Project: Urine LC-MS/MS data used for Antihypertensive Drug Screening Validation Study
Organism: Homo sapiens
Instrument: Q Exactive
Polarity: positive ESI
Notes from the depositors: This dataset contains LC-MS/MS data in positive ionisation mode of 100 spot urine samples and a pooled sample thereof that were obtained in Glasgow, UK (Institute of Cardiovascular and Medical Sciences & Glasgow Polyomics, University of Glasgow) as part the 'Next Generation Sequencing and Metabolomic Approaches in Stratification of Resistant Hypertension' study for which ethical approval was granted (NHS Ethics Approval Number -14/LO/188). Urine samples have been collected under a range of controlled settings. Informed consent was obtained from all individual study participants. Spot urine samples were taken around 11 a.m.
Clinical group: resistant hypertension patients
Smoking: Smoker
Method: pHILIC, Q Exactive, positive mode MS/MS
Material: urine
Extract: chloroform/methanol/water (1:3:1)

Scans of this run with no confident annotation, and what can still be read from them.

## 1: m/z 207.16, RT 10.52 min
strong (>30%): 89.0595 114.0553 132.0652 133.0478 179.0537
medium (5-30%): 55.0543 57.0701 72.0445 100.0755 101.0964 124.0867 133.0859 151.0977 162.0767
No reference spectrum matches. No formula scored well. By mass alone: 151.0977 C7H11N4+, 133.0859 C6H13O3+, 124.0867 C6H10N3+, 101.0964 C6H13O+, 89.0595 C4H9O2+, 57.0701 C4H9+.

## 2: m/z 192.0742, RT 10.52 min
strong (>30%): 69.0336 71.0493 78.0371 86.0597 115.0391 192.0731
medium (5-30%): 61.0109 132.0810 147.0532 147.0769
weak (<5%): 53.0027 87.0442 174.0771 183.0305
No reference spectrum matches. No formula scored well. By mass alone: 147.0769 C5H11N2O3+, 115.0391 C5H7O3+, 86.0597 C4H8NO+, 71.0493 C4H7O+, 69.0336 C4H5O+.

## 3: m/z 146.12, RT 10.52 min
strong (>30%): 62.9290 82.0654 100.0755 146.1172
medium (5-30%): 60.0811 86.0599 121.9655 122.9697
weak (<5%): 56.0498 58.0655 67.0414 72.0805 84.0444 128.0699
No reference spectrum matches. No formula scored well.

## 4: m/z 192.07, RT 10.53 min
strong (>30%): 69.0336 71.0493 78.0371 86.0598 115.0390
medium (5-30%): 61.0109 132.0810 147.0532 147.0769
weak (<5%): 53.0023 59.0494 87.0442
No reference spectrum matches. No formula scored well. By mass alone: 132.0810 C9H10N+, 115.0390 C5H7O3+, 86.0598 C4H8NO+, 71.0493 C4H7O+, 69.0336 C4H5O+.

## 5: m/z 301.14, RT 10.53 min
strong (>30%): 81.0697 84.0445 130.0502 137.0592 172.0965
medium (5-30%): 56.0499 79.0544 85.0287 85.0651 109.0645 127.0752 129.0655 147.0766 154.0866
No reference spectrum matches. No formula scored well. By mass alone: 172.0965 C8H14NO3+, 154.0866 C8H12NO2+, 147.0766 C5H11N2O3+, 130.0502 C5H8NO3+, 129.0655 C5H9N2O2+, 127.0752 C7H11O2+, 109.0645 C7H9O+, 85.0651 C5H9O+, 85.0287 C4H5O2+, 84.0445 C4H6NO+, 81.0697 C6H9+, 79.0544 C6H7+, 56.0499 C3H6N+.

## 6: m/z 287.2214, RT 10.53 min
strong (>30%): 69.0700 111.1164
medium (5-30%): 55.0547 155.0454 246.0941
weak (<5%): 53.0027 81.0447 83.0851 109.0397 109.1337 111.0110 121.1380 181.8617 219.9111
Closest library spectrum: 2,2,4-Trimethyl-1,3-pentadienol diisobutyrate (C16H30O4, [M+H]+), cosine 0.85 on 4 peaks; too weak to name it. No formula scored well. By mass alone: 111.1164 C8H15+, 69.0700 C5H9+, 55.0547 C4H7+.

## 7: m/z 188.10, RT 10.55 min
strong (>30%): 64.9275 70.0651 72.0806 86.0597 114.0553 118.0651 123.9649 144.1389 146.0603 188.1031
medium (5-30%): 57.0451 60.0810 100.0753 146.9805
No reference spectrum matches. No formula scored well. By mass alone: 60.0810 C3H10N+.

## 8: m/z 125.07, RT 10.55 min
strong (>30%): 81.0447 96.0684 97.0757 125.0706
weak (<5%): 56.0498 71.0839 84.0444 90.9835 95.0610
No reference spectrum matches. No formula scored well. By mass alone: 97.0757 C5H9N2+, 81.0447 C4H5N2+.

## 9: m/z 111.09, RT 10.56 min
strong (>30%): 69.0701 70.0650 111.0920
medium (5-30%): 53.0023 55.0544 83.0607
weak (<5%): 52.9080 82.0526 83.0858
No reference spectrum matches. No formula scored well. By mass alone: 83.0607 C4H7N2+, 70.0650 C4H8N+, 69.0701 C5H9+, 55.0544 C4H7+.

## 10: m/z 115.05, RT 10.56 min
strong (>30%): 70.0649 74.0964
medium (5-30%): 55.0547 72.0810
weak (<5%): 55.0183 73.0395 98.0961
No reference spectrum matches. No formula scored well.

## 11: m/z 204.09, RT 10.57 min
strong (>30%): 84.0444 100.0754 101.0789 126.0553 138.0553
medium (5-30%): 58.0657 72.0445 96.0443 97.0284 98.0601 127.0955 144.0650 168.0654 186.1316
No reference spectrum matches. No formula scored well. By mass alone: 138.0553 C7H8NO2+, 100.0754 C5H10NO+, 98.0601 C5H8NO+, 96.0443 C5H6NO+, 84.0444 C4H6NO+, 72.0445 C3H6NO+.

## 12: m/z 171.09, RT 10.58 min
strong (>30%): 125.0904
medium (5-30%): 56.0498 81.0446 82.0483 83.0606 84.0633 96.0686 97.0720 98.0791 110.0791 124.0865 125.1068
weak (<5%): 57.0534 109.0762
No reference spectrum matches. No formula scored well. By mass alone: 83.0606 C4H7N2+, 81.0446 C4H5N2+, 56.0498 C3H6N+.

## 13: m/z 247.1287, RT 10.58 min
strong (>30%): 72.0806 84.0445 118.0861
medium (5-30%): 55.0543 56.0499 98.9841 124.0867 130.0500 178.0496 184.0962 230.1036 247.1311
weak (<5%): 132.0450 206.0440
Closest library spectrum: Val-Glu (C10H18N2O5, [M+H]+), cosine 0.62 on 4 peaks; too weak to name it. No formula scored well. By mass alone: 130.0500 C5H8NO3+, 124.0867 C6H10N3+, 118.0861 C5H12NO2+, 84.0445 C4H6NO+, 72.0806 C4H10N+, 56.0499 C3H6N+, 55.0543 C4H7+.

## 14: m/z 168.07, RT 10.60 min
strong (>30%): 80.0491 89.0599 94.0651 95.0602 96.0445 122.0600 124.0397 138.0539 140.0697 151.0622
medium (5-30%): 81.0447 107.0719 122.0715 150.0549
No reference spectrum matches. No formula scored well. By mass alone: 95.0602 C5H7N2+, 94.0651 C6H8N+, 89.0599 C4H9O2+.

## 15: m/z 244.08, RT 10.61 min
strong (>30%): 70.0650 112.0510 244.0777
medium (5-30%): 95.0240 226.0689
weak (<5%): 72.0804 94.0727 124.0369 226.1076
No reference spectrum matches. No formula scored well. By mass alone: 112.0510 C4H6N3O+, 95.0240 C4H3N2O+, 70.0650 C4H8N+.

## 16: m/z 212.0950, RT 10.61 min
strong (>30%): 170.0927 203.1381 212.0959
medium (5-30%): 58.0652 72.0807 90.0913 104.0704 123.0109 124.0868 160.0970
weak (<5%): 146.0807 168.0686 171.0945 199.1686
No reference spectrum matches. No formula scored well. By mass alone: 124.0868 C6H10N3+, 104.0704 C4H10NO2+, 90.0913 C4H12NO+, 72.0807 C4H10N+, 58.0652 C3H8N+.

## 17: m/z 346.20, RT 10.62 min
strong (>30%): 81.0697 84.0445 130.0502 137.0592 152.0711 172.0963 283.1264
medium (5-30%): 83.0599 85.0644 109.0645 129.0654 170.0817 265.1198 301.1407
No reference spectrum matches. No formula scored well. By mass alone: 170.0817 C8H12NO3+, 152.0711 C8H10NO2+, 130.0502 C5H8NO3+, 129.0654 C5H9N2O2+, 109.0645 C7H9O+, 85.0644 C5H9O+, 84.0445 C4H6NO+, 81.0697 C6H9+.

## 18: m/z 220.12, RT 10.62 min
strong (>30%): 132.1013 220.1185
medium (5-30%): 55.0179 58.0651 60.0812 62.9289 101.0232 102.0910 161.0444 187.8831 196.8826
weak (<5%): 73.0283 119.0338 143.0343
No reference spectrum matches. No formula scored well. By mass alone: 102.0910 C5H12NO+, 60.0812 C3H10N+, 58.0651 C3H8N+, 55.0179 C3H3O+.

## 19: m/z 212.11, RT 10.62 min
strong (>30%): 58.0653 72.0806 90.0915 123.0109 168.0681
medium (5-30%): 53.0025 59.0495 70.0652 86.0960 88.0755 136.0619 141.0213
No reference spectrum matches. No formula scored well. By mass alone: 88.0755 C4H10NO+, 86.0960 C5H12N+, 72.0806 C4H10N+, 70.0652 C4H8N+, 59.0495 C3H7O+, 58.0653 C3H8N+.

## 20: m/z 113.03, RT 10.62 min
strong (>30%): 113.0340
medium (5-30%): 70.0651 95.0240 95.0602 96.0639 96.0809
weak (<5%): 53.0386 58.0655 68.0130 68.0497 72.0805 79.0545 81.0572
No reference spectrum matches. No formula scored well. By mass alone: 68.0497 C4H6N+.

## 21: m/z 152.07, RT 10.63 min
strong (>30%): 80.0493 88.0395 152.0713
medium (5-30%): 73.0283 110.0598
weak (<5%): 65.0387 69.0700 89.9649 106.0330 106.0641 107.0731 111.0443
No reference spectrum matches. No formula scored well. By mass alone: 110.0598 C6H8NO+, 88.0395 C3H6NO2+, 80.0493 C5H6N+, 73.0283 C3H5O2+, 69.0700 C5H9+.

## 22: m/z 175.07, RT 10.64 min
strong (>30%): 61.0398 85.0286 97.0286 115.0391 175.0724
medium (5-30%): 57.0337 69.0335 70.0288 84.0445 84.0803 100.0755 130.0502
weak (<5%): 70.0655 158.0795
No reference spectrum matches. No formula scored well. By mass alone: 130.0502 C5H8NO3+, 115.0391 C5H7O3+, 100.0755 C5H10NO+, 97.0286 C5H5O2+, 85.0286 C4H5O2+, 84.0445 C4H6NO+, 70.0655 C4H8N+, 70.0288 C3H4NO+, 69.0335 C4H5O+, 57.0337 C3H5O+.

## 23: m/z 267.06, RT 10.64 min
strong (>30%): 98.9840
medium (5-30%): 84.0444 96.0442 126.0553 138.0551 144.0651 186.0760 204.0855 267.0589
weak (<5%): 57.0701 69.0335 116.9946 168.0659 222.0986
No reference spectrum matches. No formula scored well. By mass alone: 144.0651 C6H10NO3+, 138.0551 C7H8NO2+, 126.0553 C6H8NO2+, 96.0442 C5H6NO+, 84.0444 C4H6NO+.

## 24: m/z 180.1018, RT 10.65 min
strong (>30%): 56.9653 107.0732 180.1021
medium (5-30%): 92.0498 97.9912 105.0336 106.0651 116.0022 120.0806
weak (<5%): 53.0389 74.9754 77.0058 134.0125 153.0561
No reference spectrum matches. No formula scored well. By mass alone: 120.0806 C8H10N+, 106.0651 C7H8N+, 92.0498 C6H6N+.

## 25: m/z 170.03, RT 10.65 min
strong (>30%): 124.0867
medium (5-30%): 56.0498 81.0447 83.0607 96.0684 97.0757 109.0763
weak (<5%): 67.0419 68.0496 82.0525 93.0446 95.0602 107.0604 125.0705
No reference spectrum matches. No formula scored well.

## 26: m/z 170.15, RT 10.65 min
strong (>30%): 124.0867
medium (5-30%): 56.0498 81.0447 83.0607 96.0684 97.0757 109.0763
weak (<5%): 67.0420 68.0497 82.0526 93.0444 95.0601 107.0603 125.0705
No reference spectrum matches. No formula scored well.

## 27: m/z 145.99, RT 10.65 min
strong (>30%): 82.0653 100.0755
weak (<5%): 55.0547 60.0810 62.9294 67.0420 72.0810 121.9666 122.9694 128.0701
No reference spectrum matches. No formula scored well.

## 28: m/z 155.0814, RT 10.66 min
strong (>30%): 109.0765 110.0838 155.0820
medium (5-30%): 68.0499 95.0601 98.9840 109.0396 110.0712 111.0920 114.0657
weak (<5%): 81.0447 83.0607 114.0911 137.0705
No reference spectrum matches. No formula scored well. By mass alone: 137.0705 C7H9N2O+, 114.0657 C4H8N3O+, 111.0920 C6H11N2+, 110.0712 C5H8N3+, 109.0765 C6H9N2+, 109.0396 C5H5N2O+, 95.0601 C5H7N2+, 81.0447 C4H5N2+, 68.0499 C4H6N+.

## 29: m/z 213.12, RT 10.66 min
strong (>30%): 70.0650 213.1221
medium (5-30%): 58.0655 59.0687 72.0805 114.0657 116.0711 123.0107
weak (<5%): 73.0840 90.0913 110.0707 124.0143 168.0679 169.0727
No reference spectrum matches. No formula scored well. By mass alone: 116.0711 C5H10NO2+, 72.0805 C4H10N+, 70.0650 C4H8N+, 58.0655 C3H8N+.
